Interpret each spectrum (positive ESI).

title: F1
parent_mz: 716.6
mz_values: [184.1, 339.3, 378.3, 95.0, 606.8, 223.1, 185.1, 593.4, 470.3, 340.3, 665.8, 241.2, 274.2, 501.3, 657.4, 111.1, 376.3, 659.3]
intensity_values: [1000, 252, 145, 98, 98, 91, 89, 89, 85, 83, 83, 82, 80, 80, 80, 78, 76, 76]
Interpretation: The ion is C40H79NO7P+. (p = 0.92). tR 7.8 min.

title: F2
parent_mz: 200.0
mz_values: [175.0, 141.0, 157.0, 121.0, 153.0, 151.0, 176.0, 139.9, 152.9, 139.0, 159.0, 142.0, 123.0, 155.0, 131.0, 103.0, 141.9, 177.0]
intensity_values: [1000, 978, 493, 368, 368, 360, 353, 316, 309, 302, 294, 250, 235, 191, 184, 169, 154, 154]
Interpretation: Likely inorganic or metal-containing ion. (p = 0.80). tR 7.1 min.

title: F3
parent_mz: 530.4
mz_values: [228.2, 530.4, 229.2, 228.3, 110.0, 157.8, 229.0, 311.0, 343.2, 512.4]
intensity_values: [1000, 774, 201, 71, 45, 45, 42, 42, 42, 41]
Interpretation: Ion formula probably C29H56NO7+. (p = 0.54). tR 7.4 min.

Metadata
Species named by the depositors: Bryozoan and Tunicates
Mass spectrometer: maXis
Preparation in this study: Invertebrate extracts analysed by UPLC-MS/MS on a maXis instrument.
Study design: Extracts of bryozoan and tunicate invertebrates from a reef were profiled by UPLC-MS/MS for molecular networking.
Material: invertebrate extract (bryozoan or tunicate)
Method: UPLC-MS/MS, maXis
Study: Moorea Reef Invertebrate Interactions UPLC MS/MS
